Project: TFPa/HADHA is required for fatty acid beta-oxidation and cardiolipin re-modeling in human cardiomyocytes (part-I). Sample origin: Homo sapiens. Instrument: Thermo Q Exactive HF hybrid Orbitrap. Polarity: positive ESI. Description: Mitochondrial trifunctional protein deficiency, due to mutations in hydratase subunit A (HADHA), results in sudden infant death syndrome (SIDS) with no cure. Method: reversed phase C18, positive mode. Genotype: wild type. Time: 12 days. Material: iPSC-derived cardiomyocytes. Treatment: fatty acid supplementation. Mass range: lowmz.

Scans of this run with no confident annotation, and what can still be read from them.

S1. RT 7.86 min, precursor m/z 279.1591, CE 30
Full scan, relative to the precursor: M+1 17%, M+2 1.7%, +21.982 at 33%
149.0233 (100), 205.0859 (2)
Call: [M+H]+ of C16H22O4; a weak lead is Dibutyl phthalate, CCCCOC(=O)c1ccccc1C(=O)OCCCC or something close to it. Confidence 0.57.
Peaks:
  m/z 149.0233 C8H5O3+
Ranked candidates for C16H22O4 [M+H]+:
  Dibutyl phthalate, CCCCOC(=O)c1ccccc1C(=O)OCCCC, p=0.44
  Diisobutyl phthalate, CC(C)COC(=O)c1ccccc1C(=O)OCC(C)C, p=0.06
  Octyl hydrogen phthalate, CCCCCCCCOC(=O)c1ccccc1C(=O)O, p=0.05
  none of these, p=0.45

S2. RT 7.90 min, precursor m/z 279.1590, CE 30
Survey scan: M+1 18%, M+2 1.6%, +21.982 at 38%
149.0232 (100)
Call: [M+H]+ of C16H22O4; a weak lead is Dibutyl phthalate, CCCCOC(=O)c1ccccc1C(=O)OCCCC or something close to it. Confidence 0.57.
Peaks:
  m/z 149.0232 C8H5O3+
Ranked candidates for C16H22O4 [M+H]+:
  Dibutyl phthalate, CCCCOC(=O)c1ccccc1C(=O)OCCCC, p=0.44
  Diisobutyl phthalate, CC(C)COC(=O)c1ccccc1C(=O)OCC(C)C, p=0.06
  Octyl hydrogen phthalate, CCCCCCCCOC(=O)c1ccccc1C(=O)O, p=0.05
  none of these, p=0.45

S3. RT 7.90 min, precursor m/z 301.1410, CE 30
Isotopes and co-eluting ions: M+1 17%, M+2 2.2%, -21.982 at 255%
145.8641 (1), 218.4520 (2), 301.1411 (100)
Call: Best ion formula, uncertain: C16H22NaO4+. This scan alone may not settle the call.

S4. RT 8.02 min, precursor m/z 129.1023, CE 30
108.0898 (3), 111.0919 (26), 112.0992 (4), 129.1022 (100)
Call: Ion C6H13N2O+, likely [M+H]+ of C6H12N2O; structure open. Confidence 0.77.
Peaks:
  m/z 111.0919 C6H11N2+ (loss of H2O)
  m/z 129.1022 precursor
Ranked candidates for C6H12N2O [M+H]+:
  N-(3,4,5,6-tetrahydro-2H-azepin-7-yl)hydroxylamine, ONC1=NCCCCC1, p=0.12
  none of these, p=0.88

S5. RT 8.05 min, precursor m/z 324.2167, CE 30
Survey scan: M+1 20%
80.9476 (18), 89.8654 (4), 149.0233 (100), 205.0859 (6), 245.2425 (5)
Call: Ion C18H30NO4+, likely [M+NH4]+ of C18H26O4; structure open. Likely class: Benzene and substituted derivatives. Confidence 0.97.
Peaks:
  m/z 149.0233 C8H5O3+
Ranked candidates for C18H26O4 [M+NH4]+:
  1-O-butyl 2-O-hexyl benzene-1,2-dicarboxylate, CCCCCCOC(=O)c1ccccc1C(=O)OCCCC, p=0.12
  none of these, p=0.88

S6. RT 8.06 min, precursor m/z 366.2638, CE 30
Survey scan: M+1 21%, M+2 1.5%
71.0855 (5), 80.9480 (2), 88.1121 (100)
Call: Best ion formula, uncertain: C21H36NO4+. Confidence 0.74.
Peaks:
  m/z 71.0855 C5H11+
  m/z 88.1121 C5H14N+

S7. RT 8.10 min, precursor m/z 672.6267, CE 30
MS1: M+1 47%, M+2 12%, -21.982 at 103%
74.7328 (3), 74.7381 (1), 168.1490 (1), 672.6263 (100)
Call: The ion is C42H83NNaO3+. Another ion of the same compound would help confirm this.

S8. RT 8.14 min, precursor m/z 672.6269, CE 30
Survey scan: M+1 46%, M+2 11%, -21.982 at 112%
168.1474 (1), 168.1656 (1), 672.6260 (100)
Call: The ion is C42H83NNaO3+. Another ion of the same compound would help confirm this.

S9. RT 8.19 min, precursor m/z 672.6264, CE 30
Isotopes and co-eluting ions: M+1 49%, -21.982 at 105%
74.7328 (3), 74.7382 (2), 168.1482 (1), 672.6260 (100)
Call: The ion is C42H83NNaO3+. Another ion of the same compound would help confirm this.

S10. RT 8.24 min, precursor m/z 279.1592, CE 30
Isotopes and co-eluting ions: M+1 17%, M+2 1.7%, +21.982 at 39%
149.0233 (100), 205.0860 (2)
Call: [M+H]+ of C16H22O4; a weak lead is Dibutyl phthalate, CCCCOC(=O)c1ccccc1C(=O)OCCCC or something close to it. Confidence 0.57.
Peaks:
  m/z 149.0233 C8H5O3+
Ranked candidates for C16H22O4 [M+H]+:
  Dibutyl phthalate, CCCCOC(=O)c1ccccc1C(=O)OCCCC, p=0.44
  Diisobutyl phthalate, CC(C)COC(=O)c1ccccc1C(=O)OCC(C)C, p=0.06
  Octyl hydrogen phthalate, CCCCCCCCOC(=O)c1ccccc1C(=O)O, p=0.05
  none of these, p=0.45

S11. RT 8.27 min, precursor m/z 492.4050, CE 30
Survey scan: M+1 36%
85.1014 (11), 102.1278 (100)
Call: Best ion formula, uncertain: C30H54NO4+. This scan alone may not settle the call. Confidence 0.82.
Peaks:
  m/z 85.1014 C6H13+
  m/z 102.1278 C6H16N+

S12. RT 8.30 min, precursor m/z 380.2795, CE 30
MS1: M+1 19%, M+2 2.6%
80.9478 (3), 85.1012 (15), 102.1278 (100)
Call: Best ion formula, uncertain: C22H38NO4+. Confidence 0.74.
Peaks:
  m/z 85.1012 C6H13+
  m/z 102.1278 C6H16N+

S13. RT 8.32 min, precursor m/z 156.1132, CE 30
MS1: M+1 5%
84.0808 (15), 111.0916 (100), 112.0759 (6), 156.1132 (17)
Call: Ion C7H14N3O+, likely [M+H]+ of C7H13N3O; structure open. Confidence 0.71.
Peaks:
  m/z 84.0808 C5H10N+ (loss of C2H4N2O)
  m/z 111.0916 C6H11N2+ (loss of CH3NO)
  m/z 112.0759 C6H10NO+ (loss of CH4N2)
  m/z 156.1132 precursor

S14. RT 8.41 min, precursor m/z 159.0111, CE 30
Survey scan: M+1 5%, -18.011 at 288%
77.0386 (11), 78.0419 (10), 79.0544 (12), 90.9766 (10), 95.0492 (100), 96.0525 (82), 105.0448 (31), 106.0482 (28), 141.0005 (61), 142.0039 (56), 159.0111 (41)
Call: Best structure, with high confidence: Benzenesulfonic acid, O=S(=O)(O)c1ccccc1 (C6H6O3S, [M+H]+).

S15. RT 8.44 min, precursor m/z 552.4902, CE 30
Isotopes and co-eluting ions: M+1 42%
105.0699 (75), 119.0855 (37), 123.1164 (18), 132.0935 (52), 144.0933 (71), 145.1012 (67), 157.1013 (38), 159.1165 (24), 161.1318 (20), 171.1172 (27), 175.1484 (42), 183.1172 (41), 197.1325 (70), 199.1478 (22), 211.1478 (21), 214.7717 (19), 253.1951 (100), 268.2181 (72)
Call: Small ions: 171.1172 C13H15+, 159.1165 C12H15+, 157.1013 C12H13+, 145.1012 C11H13+, 123.1164 C9H15+, 119.0855 C9H11+, 105.0699 C8H9+. Ranked ion formulas (unconfirmed): C34H67NO2P+ (93% of fragment height).

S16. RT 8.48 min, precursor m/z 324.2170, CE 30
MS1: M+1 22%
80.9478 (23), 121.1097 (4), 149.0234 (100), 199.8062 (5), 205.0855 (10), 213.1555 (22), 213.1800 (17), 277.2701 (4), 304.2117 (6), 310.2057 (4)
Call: Ion C18H30NO4+, likely [M+NH4]+ of C18H26O4; structure open. This scan alone may not settle the call. Confidence 0.90.
Peaks:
  m/z 149.0234 C8H5O3+

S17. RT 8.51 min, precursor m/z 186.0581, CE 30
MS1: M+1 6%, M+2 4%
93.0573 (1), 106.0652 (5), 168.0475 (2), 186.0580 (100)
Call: Best ion formula, uncertain: C8H12NO2S+. This spectrum alone may not be enough to confirm it. Confidence 0.81.
Peaks:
  m/z 93.0573 C6H7N+•
  m/z 106.0652 C7H8N+ (loss of CH4O2S)
  m/z 168.0475 C8H10NOS+ (loss of H2O)
  m/z 186.0580 precursor

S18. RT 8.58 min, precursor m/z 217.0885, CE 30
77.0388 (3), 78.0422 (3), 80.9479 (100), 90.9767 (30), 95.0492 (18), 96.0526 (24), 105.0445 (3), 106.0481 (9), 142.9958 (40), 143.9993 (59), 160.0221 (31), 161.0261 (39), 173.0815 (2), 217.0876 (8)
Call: Losses from the precursor: C4H8 to 161.0261. Small ions: 95.0492 C6H7O+.

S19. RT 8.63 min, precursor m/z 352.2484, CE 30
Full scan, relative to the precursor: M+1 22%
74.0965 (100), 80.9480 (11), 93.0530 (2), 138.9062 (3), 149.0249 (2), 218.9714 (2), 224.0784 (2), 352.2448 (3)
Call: Best ion formula, uncertain: C20H34NO4+. This scan alone may not settle the call. Confidence 0.90.
Peaks:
  m/z 74.0965 C4H12N+
  m/z 352.2448 precursor

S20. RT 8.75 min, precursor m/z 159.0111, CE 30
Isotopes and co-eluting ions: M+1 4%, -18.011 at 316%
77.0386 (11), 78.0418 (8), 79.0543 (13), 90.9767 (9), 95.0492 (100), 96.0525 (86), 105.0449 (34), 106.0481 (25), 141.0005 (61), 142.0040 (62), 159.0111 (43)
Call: Best structure, with high confidence: Benzenesulfonic acid, O=S(=O)(O)c1ccccc1 (C6H6O3S, [M+H]+).

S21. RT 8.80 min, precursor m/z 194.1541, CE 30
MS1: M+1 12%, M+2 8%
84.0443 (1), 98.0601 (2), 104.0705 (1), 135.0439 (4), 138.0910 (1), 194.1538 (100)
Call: Best ion formula, uncertain: C12H20NO+. This spectrum alone may not be enough to confirm it.

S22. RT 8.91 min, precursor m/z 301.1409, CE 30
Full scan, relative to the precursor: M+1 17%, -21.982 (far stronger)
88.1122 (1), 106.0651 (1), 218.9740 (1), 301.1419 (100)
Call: The ion is C16H22NaO4+. This scan alone may not settle the call.

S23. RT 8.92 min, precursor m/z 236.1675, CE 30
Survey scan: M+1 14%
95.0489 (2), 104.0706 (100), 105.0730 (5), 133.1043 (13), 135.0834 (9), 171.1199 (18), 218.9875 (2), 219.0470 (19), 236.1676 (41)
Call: Ranked ion formulas (unconfirmed): C11H26NO2S+ (75% of fragment height). Under C11H26NO2S+: assigned ions: 171.1199 C10H19S+, 135.0834 C6H15OS+, 133.1043 C7H17S+, 104.0706 C4H10NO2+.

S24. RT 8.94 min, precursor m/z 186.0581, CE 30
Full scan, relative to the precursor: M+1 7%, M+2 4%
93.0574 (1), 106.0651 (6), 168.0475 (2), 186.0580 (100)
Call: Best ion formula, uncertain: C8H12NO2S+. This spectrum alone may not be enough to confirm it. Confidence 0.82.
Peaks:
  m/z 93.0574 C6H7N+•
  m/z 106.0651 C7H8N+ (loss of CH4O2S)
  m/z 168.0475 C8H10NOS+ (loss of H2O)
  m/z 186.0580 precursor

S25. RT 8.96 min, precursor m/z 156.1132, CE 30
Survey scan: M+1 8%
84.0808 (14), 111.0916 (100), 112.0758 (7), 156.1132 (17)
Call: Ion C7H14N3O+, likely [M+H]+ of C7H13N3O; structure open. Confidence 0.71.
Peaks:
  m/z 84.0808 C5H10N+ (loss of C2H4N2O)
  m/z 111.0916 C6H11N2+ (loss of CH3NO)
  m/z 112.0758 C6H10NO+ (loss of CH4N2)
  m/z 156.1132 precursor
